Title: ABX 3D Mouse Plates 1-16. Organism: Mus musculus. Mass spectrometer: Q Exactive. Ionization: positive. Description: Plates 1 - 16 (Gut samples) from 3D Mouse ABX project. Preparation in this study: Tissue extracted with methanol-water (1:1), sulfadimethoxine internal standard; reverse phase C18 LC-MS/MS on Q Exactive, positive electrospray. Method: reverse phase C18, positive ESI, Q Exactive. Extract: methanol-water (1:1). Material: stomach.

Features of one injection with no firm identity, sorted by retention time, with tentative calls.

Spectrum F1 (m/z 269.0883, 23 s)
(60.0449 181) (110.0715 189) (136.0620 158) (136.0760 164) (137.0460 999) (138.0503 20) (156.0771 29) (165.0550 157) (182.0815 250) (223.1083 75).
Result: [M+H]+ of C10H12N4O5, probably Inosine, O=c1nc[nH]c2c1ncn2C1OC(CO)C(O)C1O. Likely class: Purine nucleosides.
Chance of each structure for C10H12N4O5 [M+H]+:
  Inosine, O=c1nc[nH]c2c1ncn2C1OC(CO)C(O)C1O (0.75)
  Allopurinol riboside, OCC1OC(n2ncc3c(O)ncnc32)C(O)C1O (0.04)
  something else (0.21)

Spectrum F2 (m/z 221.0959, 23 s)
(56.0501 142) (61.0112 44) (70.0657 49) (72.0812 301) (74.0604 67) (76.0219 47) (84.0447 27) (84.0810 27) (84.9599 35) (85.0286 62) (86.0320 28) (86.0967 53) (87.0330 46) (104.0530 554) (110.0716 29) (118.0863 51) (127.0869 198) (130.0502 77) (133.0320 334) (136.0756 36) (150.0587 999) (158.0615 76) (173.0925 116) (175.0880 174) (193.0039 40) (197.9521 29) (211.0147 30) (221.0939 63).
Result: [M+H]+ of C8H16N2O3S; a weak lead is Alanyl-methionine, CSCCC(NC(=O)C(C)N)C(=O)O or something close to it.
Chance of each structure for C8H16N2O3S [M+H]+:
  Alanyl-methionine, CSCCC(NC(=O)C(C)N)C(=O)O (0.55)
  something else (0.45)

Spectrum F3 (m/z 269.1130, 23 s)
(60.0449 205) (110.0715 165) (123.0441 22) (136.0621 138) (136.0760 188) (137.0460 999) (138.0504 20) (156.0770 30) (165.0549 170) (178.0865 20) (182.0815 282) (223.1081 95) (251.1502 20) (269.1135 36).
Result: Best ion formula, uncertain: C12H17N2O5+.

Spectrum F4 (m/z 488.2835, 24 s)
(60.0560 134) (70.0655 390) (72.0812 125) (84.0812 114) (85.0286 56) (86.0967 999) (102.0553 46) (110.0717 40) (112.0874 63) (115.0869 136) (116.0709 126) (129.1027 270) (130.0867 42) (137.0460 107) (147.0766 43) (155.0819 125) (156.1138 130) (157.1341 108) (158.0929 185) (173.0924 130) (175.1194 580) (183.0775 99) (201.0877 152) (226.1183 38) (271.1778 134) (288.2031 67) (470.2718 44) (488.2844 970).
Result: Ion C20H38N7O7+, likely [M+H]+ of C20H37N7O7; structure open. A better scan would help confirm this.

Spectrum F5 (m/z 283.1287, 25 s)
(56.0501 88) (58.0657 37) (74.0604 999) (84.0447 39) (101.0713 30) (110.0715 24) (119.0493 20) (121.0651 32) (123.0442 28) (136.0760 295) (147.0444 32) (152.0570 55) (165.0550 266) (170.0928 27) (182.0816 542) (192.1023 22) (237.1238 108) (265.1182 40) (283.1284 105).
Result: [M+H]+ of C13H18N2O5; probably Thr-Tyr, CC(O)C(N)C(=O)NC(Cc1ccc(O)cc1)C(=O)O or a near isomer. Likely class: Carboxylic acids and derivatives.
Chance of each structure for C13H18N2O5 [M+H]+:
  Thr-Tyr, CC(O)C(N)C(=O)NC(Cc1ccc(O)cc1)C(=O)O (0.76)
  something else (0.24)

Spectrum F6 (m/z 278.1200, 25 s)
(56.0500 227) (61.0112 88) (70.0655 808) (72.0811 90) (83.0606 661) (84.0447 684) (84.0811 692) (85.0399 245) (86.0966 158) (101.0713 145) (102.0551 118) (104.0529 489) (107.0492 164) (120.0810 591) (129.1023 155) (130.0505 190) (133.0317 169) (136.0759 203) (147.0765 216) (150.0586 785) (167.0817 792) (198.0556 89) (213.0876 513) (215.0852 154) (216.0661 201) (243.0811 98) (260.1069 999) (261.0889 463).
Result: Small ions: 84.0811 C5H10N+, 84.0447 C4H6NO+, 70.0655 C4H8N+.

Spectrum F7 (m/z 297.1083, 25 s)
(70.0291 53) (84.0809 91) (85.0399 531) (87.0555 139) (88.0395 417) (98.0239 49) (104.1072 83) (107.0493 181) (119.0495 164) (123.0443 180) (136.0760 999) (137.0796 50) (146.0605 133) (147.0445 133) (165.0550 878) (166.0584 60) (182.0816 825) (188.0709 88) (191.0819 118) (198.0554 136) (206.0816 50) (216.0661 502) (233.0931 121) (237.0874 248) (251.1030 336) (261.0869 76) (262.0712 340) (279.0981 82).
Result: [M+H]+ of C13H16N2O6; probably Aspartyltyrosine, NC(CC(=O)O)C(=O)NC(Cc1ccc(O)cc1)C(=O)O or a near isomer. Likely class: Carboxylic acids and derivatives.
Chance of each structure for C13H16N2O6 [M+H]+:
  Aspartyltyrosine, NC(CC(=O)O)C(=O)NC(Cc1ccc(O)cc1)C(=O)O (0.72)
  NC(CC(=O)NC(Cc1ccc(O)cc1)C(=O)O)C(=O)O (0.04)
  something else (0.24)

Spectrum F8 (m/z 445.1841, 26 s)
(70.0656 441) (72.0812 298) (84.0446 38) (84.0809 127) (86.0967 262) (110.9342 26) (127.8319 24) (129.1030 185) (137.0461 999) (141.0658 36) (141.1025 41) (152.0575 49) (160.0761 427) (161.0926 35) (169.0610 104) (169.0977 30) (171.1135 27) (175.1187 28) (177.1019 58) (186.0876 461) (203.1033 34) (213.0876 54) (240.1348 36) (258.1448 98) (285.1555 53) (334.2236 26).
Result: Formula candidates: C20H25N6O6+, score 0.12. Small ions: 137.0461 C5H5N4O+, 72.0812 C4H10N+, 70.0656 C4H8N+.
